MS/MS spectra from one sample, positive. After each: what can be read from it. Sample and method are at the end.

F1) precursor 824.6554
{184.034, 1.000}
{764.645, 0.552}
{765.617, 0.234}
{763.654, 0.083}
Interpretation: Ion formula probably C48H91NO7P+. This scan alone may not settle the call. Retention 1374 s.

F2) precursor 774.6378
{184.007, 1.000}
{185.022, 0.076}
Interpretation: Ion formula probably C44H89NO7P+. This scan alone may not settle the call. Retention 1375 s.

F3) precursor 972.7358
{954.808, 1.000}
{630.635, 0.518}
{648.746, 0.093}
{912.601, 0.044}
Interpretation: Ion formula probably C54H102NO13+. This scan alone may not settle the call. Much of the strong signal is not assigned to this ion. Retention 1379 s.

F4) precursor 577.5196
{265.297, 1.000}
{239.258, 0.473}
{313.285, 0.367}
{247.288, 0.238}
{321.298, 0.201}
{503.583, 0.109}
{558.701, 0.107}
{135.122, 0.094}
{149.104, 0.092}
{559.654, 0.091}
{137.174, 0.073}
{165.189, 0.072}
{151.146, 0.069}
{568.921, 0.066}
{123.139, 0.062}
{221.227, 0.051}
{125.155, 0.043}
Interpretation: Ion formula C37H69O4+; adduct and structure open. This scan alone may not settle the call. Retention 1398 s.

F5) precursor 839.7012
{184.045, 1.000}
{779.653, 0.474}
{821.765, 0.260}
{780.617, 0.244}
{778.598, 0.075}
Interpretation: Ion formula probably C49H96N2O6P+. This scan alone may not settle the call. Retention 1398 s.

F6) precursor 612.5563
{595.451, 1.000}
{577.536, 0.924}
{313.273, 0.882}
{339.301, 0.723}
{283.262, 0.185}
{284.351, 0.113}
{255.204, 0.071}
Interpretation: Ion formula C37H74NO5+; adduct and structure open. Retention 1398 s.

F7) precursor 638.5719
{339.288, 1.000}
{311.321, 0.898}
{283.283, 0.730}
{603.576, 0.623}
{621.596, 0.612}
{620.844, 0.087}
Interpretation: Ion formula probably C39H76NO5+. Much of the strong signal is not assigned to this ion. Retention 1400 s.

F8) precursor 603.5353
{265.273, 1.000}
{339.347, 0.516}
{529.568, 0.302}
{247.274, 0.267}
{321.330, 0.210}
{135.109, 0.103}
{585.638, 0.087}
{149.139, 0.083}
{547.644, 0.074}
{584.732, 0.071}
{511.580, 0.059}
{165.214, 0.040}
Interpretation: Ion formula C39H71O4+; adduct and structure open. This scan alone may not settle the call. Retention 1403 s.

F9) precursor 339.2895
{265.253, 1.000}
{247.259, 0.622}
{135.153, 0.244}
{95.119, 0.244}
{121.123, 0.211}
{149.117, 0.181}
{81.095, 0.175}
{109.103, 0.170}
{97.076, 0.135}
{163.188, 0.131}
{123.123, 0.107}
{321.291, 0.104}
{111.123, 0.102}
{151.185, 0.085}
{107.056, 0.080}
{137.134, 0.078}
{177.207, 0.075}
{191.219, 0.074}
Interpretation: Likely formula C21H38O3 ([M+H]+, ion C21H39O3+). Retention 1403 s.

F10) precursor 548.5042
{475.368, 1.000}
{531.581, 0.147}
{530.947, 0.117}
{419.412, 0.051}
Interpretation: Ion formula C35H66NO3+; adduct and structure open. This scan alone may not settle the call. Much of the strong signal is not assigned to this ion. Retention 1405 s.

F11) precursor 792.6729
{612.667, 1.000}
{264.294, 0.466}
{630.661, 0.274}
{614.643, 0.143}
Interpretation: Ion formula C48H90NO7+; adduct and structure open. This scan alone may not settle the call. Retention 1407 s.

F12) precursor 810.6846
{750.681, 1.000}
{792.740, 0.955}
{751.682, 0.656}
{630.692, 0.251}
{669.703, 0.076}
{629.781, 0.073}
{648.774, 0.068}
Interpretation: Ion formula probably C48H92NO8+. This scan alone may not settle the call. Retention 1410 s.

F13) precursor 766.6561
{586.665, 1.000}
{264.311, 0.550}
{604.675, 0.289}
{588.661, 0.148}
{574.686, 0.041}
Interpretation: Ion formula C46H88NO7+; adduct and structure open. This scan alone may not settle the call. Retention 1412 s.

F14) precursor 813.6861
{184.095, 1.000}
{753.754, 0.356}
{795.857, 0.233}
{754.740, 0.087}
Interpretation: Ion formula probably C47H94N2O6P+. This scan alone may not settle the call. Retention 1414 s.

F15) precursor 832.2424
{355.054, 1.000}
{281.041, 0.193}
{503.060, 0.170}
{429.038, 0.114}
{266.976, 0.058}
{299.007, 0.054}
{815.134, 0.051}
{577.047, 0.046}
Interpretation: Likely siloxane background ion. This scan alone may not settle the call. Retention 1419 s.

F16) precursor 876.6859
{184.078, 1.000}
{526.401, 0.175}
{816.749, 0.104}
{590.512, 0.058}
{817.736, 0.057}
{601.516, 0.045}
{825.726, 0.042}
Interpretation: Ion formula probably C52H95NO7P+. Retention 1422 s.

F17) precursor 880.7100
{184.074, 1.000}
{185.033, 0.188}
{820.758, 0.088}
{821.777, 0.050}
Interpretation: Tentatively the lipid PC O-44:5 (C52H96NO7P, [M+H]+). What was isolated is the M+2 isotope of that ion. Retention 1432 s.

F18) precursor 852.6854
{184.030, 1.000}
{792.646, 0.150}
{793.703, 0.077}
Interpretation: Ion formula probably C50H95NO7P+. This scan alone may not settle the call. Retention 1436 s.

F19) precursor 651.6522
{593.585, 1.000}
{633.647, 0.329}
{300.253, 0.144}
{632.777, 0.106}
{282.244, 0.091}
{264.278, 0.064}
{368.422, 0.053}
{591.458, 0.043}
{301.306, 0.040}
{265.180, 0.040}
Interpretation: Likely inorganic or metal-containing ion. This scan alone may not settle the call. Retention 1436 s.

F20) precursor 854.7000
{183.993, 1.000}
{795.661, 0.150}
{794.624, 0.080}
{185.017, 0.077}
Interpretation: Ion formula probably C50H97NO7P+. This scan alone may not settle the call. Retention 1437 s.

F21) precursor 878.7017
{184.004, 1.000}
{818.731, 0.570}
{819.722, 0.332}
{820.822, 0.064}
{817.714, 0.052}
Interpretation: Probably PC O-44:5, C52H96NO7P, as [M+H]+. This scan alone may not settle the call. Retention 1438 s.

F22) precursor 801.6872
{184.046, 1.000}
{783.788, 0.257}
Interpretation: Ion formula probably C46H94N2O6P+. This scan alone may not settle the call. Much of the strong signal is not assigned to this ion. Retention 1439 s.

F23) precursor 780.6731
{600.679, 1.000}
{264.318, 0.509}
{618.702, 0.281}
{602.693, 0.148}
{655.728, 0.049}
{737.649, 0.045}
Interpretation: Ion formula C47H90NO7+; adduct and structure open. This scan alone may not settle the call. Retention 1440 s.

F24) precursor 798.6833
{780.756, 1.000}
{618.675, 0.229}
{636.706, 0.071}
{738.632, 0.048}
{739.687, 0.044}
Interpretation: Ion formula probably C47H92NO8+. This scan alone may not settle the call. Retention 1441 s.

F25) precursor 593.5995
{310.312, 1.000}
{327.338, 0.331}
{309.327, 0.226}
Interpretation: Likely CCCCCCCCCCCCCCCCCC(=O)NCCNC(=O)CCCCCCCCCCCCCCCCC or a close isomer (C38H76N2O2, [M+H]+). Retention 1441 s.
Chance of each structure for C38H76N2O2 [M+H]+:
  0.75 CCCCCCCCCCCCCCCCCC(=O)NCCNC(=O)CCCCCCCCCCCCCCCCC
  0.25 other
Peak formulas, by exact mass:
  309.327: C20H41N2+
  310.312: C20H40NO+
  327.338: C20H43N2O+

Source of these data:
Organism or sample type: Homo sapiens
Mass spectrometer: LTQ Velos ETD
Material: blood plasma
Method: LC-MS/MS lipidomics, positive mode
Data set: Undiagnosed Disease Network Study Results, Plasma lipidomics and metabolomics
